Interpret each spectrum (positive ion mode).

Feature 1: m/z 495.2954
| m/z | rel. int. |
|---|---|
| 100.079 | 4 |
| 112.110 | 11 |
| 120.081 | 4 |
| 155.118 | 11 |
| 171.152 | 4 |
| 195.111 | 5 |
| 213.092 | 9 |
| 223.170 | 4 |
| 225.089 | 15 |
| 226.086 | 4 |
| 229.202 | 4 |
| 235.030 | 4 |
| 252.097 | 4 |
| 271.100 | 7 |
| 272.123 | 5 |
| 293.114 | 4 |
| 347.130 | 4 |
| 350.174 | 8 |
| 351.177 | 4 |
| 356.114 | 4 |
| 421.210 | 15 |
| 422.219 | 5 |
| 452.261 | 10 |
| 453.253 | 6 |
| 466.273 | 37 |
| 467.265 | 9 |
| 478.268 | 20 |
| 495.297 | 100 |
Ion formula probably C28H39N4O4+. A better scan would help confirm this. RT = 2.8 min

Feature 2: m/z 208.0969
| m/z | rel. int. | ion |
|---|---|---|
| 93.073 | 4 |  |
| 103.055 | 23 | C8H7+ |
| 120.081 | 100 | C8H10N+ phenylalanine immonium |
| 121.083 | 14 |  |
| 123.092 | 4 |  |
| 132.049 | 4 |  |
[M+H]+ of C11H13NO3, probably N-acetylphenylalanine, CC(=O)NC(Cc1ccccc1)C(=O)O. Likely class: Carboxylic acids and derivatives. A better scan would help confirm this. Confidence 0.76. RT = 2.8 min.
Ranked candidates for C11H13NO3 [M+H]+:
- N-acetylphenylalanine, CC(=O)NC(Cc1ccccc1)C(=O)O: 0.76
- something else: 0.24

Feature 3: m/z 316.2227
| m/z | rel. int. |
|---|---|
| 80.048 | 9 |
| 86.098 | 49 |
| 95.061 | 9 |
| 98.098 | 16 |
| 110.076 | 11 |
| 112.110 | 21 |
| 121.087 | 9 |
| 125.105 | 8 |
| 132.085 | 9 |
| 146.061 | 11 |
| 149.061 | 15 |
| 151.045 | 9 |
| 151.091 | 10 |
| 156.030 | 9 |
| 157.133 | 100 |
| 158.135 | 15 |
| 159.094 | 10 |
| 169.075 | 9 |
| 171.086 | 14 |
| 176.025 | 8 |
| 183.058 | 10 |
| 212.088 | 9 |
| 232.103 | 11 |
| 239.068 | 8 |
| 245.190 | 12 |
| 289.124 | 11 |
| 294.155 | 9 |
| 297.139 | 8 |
The ion is C15H30N3O4+. A better scan would help confirm this. RT = 2.9 min

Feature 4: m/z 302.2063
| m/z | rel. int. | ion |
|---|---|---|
| 86.097 | 33 | C5H12N+ |
| 93.067 | 8 |  |
| 95.086 | 9 | C7H11+ |
| 110.069 | 8 |  |
| 117.125 | 7 |  |
| 121.077 | 8 |  |
| 122.096 | 9 | C8H12N+ |
| 130.065 | 9 | C9H8N+ |
| 133.104 | 9 |  |
| 142.047 | 8 |  |
| 143.119 | 100 | C7H15N2O+ |
| 145.107 | 8 |  |
| 146.053 | 7 |  |
| 148.110 | 7 |  |
| 151.074 | 8 |  |
| 159.091 | 11 | C10H11N2+ |
| 160.113 | 7 |  |
| 165.005 | 7 |  |
| 182.070 | 7 |  |
| 187.035 | 9 |  |
| 202.109 | 17 |  |
| 209.109 | 7 |  |
| 211.094 | 10 |  |
| 216.119 | 9 |  |
| 257.105 | 8 |  |
| 257.175 | 9 |  |
| 285.099 | 8 |  |
| 285.162 | 12 |  |
Likely formula C14H27N3O4 ([M+H]+, ion C14H28N3O4+). A better scan would help confirm this. Confidence 0.73. RT = 2.9 min.
Ranked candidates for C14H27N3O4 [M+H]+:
- Gly-Ile-Ile, CCC(C)C(NC(=O)C(NC(=O)CN)C(C)CC)C(=O)O: 0.16
- Val-Ala-Ile, CCC(C)C(NC(=O)C(C)NC(=O)C(N)C(C)C)C(=O)O: 0.10
- Gly-Leu-Ile, CCC(C)C(NC(=O)C(CC(C)C)NC(=O)CN)C(=O)O: 0.09
- Gly-Ile-Leu, CCC(C)C(NC(=O)CN)C(=O)NC(CC(C)C)C(=O)O: 0.06
- Ala-Val-Ile, CCC(C)C(NC(=O)C(NC(=O)C(C)N)C(C)C)C(=O)O: 0.04
- something else: 0.55

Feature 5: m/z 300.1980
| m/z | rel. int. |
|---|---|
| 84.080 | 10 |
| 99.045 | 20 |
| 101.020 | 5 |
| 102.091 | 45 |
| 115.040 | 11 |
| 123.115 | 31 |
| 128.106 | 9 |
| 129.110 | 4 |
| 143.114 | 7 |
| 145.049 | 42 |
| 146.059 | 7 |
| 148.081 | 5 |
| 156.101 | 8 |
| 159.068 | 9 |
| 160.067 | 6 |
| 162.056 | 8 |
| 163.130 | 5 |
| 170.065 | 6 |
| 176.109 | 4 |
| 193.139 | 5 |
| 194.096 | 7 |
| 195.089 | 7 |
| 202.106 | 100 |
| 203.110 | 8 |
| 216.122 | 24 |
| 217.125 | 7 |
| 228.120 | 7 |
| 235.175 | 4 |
Likely magnesium adduct ion: MgC12H31NO4Na+. Confidence 0.56. RT = 3.0 min

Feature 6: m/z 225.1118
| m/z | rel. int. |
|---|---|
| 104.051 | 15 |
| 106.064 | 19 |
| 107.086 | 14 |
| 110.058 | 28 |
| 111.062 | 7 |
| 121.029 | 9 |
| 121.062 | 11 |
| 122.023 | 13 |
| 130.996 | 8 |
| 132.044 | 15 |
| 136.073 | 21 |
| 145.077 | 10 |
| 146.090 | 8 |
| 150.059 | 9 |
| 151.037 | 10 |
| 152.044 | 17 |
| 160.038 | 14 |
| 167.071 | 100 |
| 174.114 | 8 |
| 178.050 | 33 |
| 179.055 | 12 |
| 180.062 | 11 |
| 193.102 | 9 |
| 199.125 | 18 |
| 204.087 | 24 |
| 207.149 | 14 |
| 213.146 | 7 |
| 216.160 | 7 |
Ion formula probably C12H17O4+. Much of the strong signal is not assigned to this ion. RT = 3.0 min

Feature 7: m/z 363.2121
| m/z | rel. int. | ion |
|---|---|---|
| 84.081 | 3 |  |
| 114.090 | 7 | C6H12NO+ |
| 126.053 | 4 |  |
| 129.099 | 3 |  |
| 134.100 | 3 |  |
| 138.092 | 6 | C8H12NO+ |
| 142.088 | 4 |  |
| 150.090 | 19 |  |
| 152.106 | 10 |  |
| 155.117 | 4 | C8H15N2O+ |
| 168.101 | 20 |  |
| 174.092 | 3 |  |
| 182.115 | 7 |  |
| 186.112 | 100 | C9H16NO3+ |
| 187.113 | 5 |  |
| 200.125 | 4 |  |
| 204.124 | 7 |  |
| 210.113 | 6 |  |
| 228.117 | 3 |  |
| 263.176 | 6 | C15H23N2O2+ |
| 309.182 | 22 |  |
| 310.186 | 3 |  |
| 327.195 | 3 |  |
| 345.196 | 3 |  |
Likely formula C16H30N2O7 ([M+H]+, ion C16H31N2O7+). A better scan would help confirm this. Confidence 0.71. RT = 3.0 min

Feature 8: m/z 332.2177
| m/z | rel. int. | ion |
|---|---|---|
| 86.097 | 7 | C5H12N+ |
| 86.111 | 11 |  |
| 94.064 | 9 |  |
| 110.062 | 7 |  |
| 123.042 | 14 | C5H5N3O+• |
| 125.093 | 6 |  |
| 128.109 | 20 |  |
| 130.065 | 8 | C9H8N+ |
| 131.074 | 6 |  |
| 132.104 | 8 |  |
| 133.061 | 8 | C4H9N2O3+ |
| 133.091 | 10 |  |
| 144.057 | 9 |  |
| 149.058 | 8 |  |
| 154.026 | 7 |  |
| 158.096 | 15 | C11H12N+ |
| 159.087 | 7 |  |
| 161.058 | 6 |  |
| 163.081 | 7 |  |
| 173.129 | 100 | C8H17N2O2+ |
| 185.104 | 9 |  |
| 190.045 | 6 | C5H8N3O5+ |
| 198.079 | 7 |  |
| 202.104 | 6 |  |
| 226.119 | 9 |  |
| 257.065 | 7 |  |
| 263.024 | 8 |  |
| 276.147 | 7 |  |
Ion formula probably C15H30N3O5+. Confidence 0.52. RT = 3.0 min.
Ranked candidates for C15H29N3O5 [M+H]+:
- Thr-Val-Leu, CC(C)CC(NC(=O)C(NC(=O)C(N)C(C)O)C(C)C)C(=O)O: 0.16
- Ser-Leu-Leu, CC(C)CC(NC(=O)C(CC(C)C)NC(=O)C(N)CO)C(=O)O: 0.08
- Ser-Ile-Ile, CCC(C)C(NC(=O)C(NC(=O)C(N)CO)C(C)CC)C(=O)O: 0.07
- Ser-Ile-Leu, CCC(C)C(NC(=O)C(N)CO)C(=O)NC(CC(C)C)C(=O)O: 0.03
- Ser-Leu-Ile, CCC(C)C(NC(=O)C(CC(C)C)NC(=O)C(N)CO)C(=O)O: 0.03
- something else: 0.63

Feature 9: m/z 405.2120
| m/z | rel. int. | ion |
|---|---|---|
| 91.056 | 7 |  |
| 110.071 | 16 | C5H8N3+ |
| 129.102 | 7 | C6H13N2O+ |
| 130.062 | 7 |  |
| 138.091 | 9 | C8H12NO+ |
| 144.083 | 11 |  |
| 145.067 | 11 |  |
| 146.060 | 13 | C9H8NO+ |
| 159.091 | 21 | C10H11N2+ |
| 170.068 | 8 |  |
| 176.082 | 7 | C9H10N3O+ |
| 188.071 | 100 | C11H10NO2+ |
| 189.075 | 15 |  |
| 194.024 | 7 |  |
| 194.147 | 7 |  |
| 196.074 | 7 |  |
| 197.109 | 7 |  |
| 205.095 | 36 |  |
| 206.103 | 10 | C8H16NO5+ |
| 226.112 | 9 |  |
| 230.100 | 11 | C8H14N4O4+• |
| 239.082 | 8 |  |
| 245.100 | 10 | C9H15N3O5+• |
| 246.073 | 7 |  |
| 246.166 | 8 |  |
| 248.111 | 8 |  |
| 282.166 | 7 |  |
| 306.143 | 27 |  |
Ion formula probably C20H29N4O5+. Confidence 0.52. RT = 3.0 min

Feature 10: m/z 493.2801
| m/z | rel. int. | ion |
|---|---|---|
| 119.047 | 5 |  |
| 129.104 | 8 |  |
| 129.137 | 7 |  |
| 136.074 | 5 |  |
| 145.029 | 8 | C9H5O2+ |
| 155.116 | 18 |  |
| 158.095 | 6 |  |
| 167.080 | 5 |  |
| 200.130 | 7 |  |
| 211.105 | 9 |  |
| 214.190 | 13 |  |
| 229.203 | 25 | C11H25N4O+ |
| 243.092 | 5 | C17H11N2+ |
| 251.071 | 21 | C16H11O3+ |
| 265.086 | 100 | C17H13O3+ |
| 266.087 | 17 |  |
| 269.083 | 6 | C17H9N4+ |
| 272.116 | 6 |  |
| 322.146 | 9 |  |
| 336.150 | 5 |  |
| 348.155 | 11 |  |
| 450.233 | 9 |  |
| 451.244 | 6 |  |
| 464.252 | 15 |  |
| 465.264 | 5 |  |
| 476.254 | 8 | C28H34N3O4+ |
| 477.254 | 6 |  |
| 493.281 | 98 | precursor |
[M+H]+ of C28H36N4O4; a weak lead is O=C1CC2NCCCNCCCCN(CCCN1)C(=O)C1c3c(cccc32)OC1c1ccc(O)cc1 or something close to it. Confidence 0.50. RT = 3.0 min.
Ranked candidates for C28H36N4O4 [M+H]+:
- O=C1C2c3cc(ccc3OC2c2ccc(O)cc2)C2CC(O)=NCCCN1CCCCNCCCN2: 0.27
- O=C1CC2NCCCNCCCCN(CCCN1)C(=O)C=Cc1ccc(O)c(c1)Oc1ccc2cc1: 0.15
- O=C1CC2NCCCNCCCCN(CCCN1)C(=O)C1c3c(cccc32)OC1c1ccc(O)cc1: 0.14
- something else: 0.44

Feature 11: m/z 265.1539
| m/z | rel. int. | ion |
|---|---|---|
| 81.032 | 6 |  |
| 91.057 | 7 |  |
| 107.050 | 5 | C7H7O+ |
| 110.063 | 6 |  |
| 116.051 | 6 |  |
| 120.081 | 100 | C8H10N+ |
| 121.085 | 13 |  |
| 124.022 | 6 |  |
| 134.042 | 5 |  |
| 144.086 | 6 |  |
| 145.066 | 6 |  |
| 146.083 | 6 |  |
| 153.039 | 7 |  |
| 156.092 | 7 |  |
| 158.038 | 7 |  |
| 159.108 | 7 |  |
| 166.037 | 11 | C7H6N2O3+• |
| 166.084 | 32 |  |
| 170.101 | 8 |  |
| 176.024 | 13 |  |
| 184.041 | 7 |  |
| 201.129 | 7 |  |
| 202.036 | 6 |  |
| 206.083 | 6 |  |
| 223.027 | 6 |  |
| 226.057 | 5 |  |
| 246.025 | 6 |  |
| 253.059 | 6 |  |
Likely formula C14H20N2O3 ([M+H]+, ion C14H21N2O3+). Likely class: Carboxylic acids and derivatives. Confidence 0.79. RT = 3.0 min

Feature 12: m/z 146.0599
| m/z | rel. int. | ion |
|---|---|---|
| 89.039 | 13 | C7H5+ |
| 90.046 | 7 |  |
| 91.054 | 80 | C7H7+ |
| 92.058 | 16 |  |
| 117.057 | 100 | C8H7N+• |
| 118.064 | 87 | C8H8N+ |
| 119.067 | 16 |  |
| 146.058 | 3 | precursor |
The ion is C9H8NO+. Likely class: Indoles and derivatives. A better scan would help confirm this. Confidence 0.98. RT = 3.1 min

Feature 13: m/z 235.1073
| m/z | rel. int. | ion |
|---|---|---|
| 91.074 | 6 |  |
| 107.052 | 5 |  |
| 110.048 | 5 |  |
| 111.026 | 7 |  |
| 115.017 | 6 |  |
| 118.063 | 18 |  |
| 131.069 | 11 |  |
| 145.073 | 27 |  |
| 145.154 | 7 |  |
| 146.086 | 19 |  |
| 147.093 | 75 |  |
| 148.040 | 7 |  |
| 148.094 | 7 |  |
| 161.108 | 8 | C10H13N2+ |
| 162.113 | 11 |  |
| 163.091 | 6 |  |
| 164.104 | 6 |  |
| 173.070 | 61 | C10H9N2O+ |
| 174.076 | 10 |  |
| 189.105 | 17 |  |
| 190.087 | 5 |  |
| 190.106 | 7 |  |
| 191.081 | 100 | C10H11N2O2+ |
| 192.083 | 19 |  |
| 211.064 | 5 |  |
| 213.115 | 6 |  |
| 217.097 | 26 | C12H13N2O2+ |
| 235.108 | 8 | precursor |
Ion formula probably C12H15N2O3+. This ion alone may not settle the call. Confidence 0.60. RT = 3.1 min

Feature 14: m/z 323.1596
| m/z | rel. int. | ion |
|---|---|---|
| 96.051 | 5 |  |
| 99.033 | 5 |  |
| 107.086 | 5 | C8H11+ |
| 110.076 | 5 |  |
| 124.075 | 27 | C7H10NO+ |
| 128.068 | 8 |  |
| 131.091 | 5 |  |
| 133.079 | 5 |  |
| 136.076 | 57 | C8H10NO+ |
| 146.097 | 5 | C10H12N+ |
| 150.090 | 9 | C9H12NO+ |
| 159.062 | 5 |  |
| 164.071 | 100 | C9H10NO2+ |
| 165.006 | 5 |  |
| 165.070 | 11 | C13H9+ |
| 166.074 | 8 |  |
| 182.080 | 9 | C9H12NO3+ |
| 190.092 | 8 |  |
| 194.055 | 5 |  |
| 196.111 | 5 | C14H14N+ |
| 202.114 | 5 |  |
| 205.094 | 10 |  |
| 214.078 | 5 |  |
| 217.092 | 5 |  |
| 222.097 | 5 |  |
| 238.109 | 4 |  |
| 252.025 | 5 |  |
| 268.024 | 5 |  |
Likely formula C16H22N2O5 ([M+H]+, ion C16H23N2O5+). Confidence 0.76. RT = 3.1 min

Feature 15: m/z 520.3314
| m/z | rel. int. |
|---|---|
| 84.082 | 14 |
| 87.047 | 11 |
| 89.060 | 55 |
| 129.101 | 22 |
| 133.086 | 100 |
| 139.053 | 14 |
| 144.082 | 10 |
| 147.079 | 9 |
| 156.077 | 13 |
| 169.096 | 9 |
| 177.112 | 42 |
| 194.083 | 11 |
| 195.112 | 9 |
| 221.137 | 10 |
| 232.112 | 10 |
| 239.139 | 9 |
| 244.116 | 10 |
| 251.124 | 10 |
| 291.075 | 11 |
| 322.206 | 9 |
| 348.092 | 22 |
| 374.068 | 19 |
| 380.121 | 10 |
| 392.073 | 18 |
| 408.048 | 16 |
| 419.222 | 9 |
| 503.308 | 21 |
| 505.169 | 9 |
[M+NH4]+ of C22H46O12, probably undecaethylene glycol, OCCOCCOCCOCCOCCOCCOCCOCCOCCOCCOCCO. RT = 3.2 min

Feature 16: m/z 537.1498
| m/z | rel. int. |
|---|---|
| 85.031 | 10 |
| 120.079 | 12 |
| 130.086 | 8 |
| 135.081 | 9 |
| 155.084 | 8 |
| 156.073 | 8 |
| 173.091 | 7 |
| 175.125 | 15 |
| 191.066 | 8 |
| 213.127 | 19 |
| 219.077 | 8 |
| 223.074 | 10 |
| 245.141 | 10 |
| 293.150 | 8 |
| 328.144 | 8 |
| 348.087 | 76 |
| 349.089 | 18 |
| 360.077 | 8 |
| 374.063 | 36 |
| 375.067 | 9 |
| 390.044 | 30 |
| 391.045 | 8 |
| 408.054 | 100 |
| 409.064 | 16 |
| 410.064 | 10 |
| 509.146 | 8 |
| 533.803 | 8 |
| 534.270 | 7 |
Fragments with one fitting formula: 135.081 C9H11O+, 130.086 C6H12NO2+. No formula scored well. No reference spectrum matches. RT = 3.3 min

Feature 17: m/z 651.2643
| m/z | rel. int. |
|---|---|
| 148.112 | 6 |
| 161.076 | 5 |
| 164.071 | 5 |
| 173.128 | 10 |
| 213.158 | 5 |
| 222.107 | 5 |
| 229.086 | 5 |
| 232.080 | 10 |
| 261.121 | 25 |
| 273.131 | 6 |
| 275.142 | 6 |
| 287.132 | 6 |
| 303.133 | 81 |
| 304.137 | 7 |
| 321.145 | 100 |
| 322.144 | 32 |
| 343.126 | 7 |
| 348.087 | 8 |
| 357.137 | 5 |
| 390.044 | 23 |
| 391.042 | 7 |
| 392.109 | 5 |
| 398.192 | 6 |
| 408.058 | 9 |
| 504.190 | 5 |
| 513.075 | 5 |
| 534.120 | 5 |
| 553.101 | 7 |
Fragments with one fitting formula: 173.128 C8H17N2O2+, 148.112 C10H14N+. No formula scored well. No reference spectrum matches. RT = 3.3 min

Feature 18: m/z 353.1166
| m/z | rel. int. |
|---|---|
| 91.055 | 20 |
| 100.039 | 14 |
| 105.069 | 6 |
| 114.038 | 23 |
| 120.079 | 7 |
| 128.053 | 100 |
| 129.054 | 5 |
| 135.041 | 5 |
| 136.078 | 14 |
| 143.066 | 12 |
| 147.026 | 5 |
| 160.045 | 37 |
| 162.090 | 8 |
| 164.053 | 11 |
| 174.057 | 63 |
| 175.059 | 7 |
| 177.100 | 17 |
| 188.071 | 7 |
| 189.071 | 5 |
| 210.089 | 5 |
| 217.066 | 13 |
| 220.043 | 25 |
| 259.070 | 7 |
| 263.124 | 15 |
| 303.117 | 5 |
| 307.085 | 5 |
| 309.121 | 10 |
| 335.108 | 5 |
Ion formula probably C16H21N2O5S+. A better scan would help confirm this. RT = 3.3 min

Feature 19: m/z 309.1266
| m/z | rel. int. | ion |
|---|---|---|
| 86.007 | 5 |  |
| 91.055 | 23 | C7H7+ benzyl/tropylium |
| 96.082 | 5 |  |
| 107.049 | 5 | C7H7O+ |
| 128.052 | 100 | C6H10NS+ |
| 129.054 | 7 |  |
| 130.050 | 10 | C5H8NO3+ |
| 131.124 | 5 |  |
| 134.096 | 7 | C9H12N+ |
| 136.074 | 32 |  |
| 138.091 | 26 | C8H12NO+ |
| 146.064 | 8 | C6H12NOS+ |
| 159.093 | 5 |  |
| 160.076 | 7 | C10H10NO+ |
| 164.072 | 29 |  |
| 165.072 | 6 |  |
| 172.108 | 6 |  |
| 174.060 | 18 |  |
| 177.102 | 11 | C10H13N2O+ |
| 178.083 | 9 |  |
| 185.113 | 6 |  |
| 192.144 | 5 |  |
| 205.099 | 6 |  |
| 247.082 | 6 |  |
| 263.127 | 14 |  |
| 264.151 | 9 |  |
| 280.146 | 5 |  |
| 304.100 | 6 |  |
[M+H]+ of C15H20N2O3S, probably benzylpenilloic acid, CC1(C)SC(CNC(=O)Cc2ccccc2)NC1C(=O)O. Confidence 0.73. RT = 3.3 min.
Ranked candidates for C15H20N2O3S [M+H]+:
- benzylpenilloic acid, CC1(C)SC(CNC(=O)Cc2ccccc2)NC1C(=O)O: 0.73
- something else: 0.27

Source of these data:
Organism: Mus musculus
Mass spectrometer: impact
Material: caecum tissue
Method: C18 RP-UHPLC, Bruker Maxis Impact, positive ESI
Extract: methanol-water (1:1)
Health: healthy
Data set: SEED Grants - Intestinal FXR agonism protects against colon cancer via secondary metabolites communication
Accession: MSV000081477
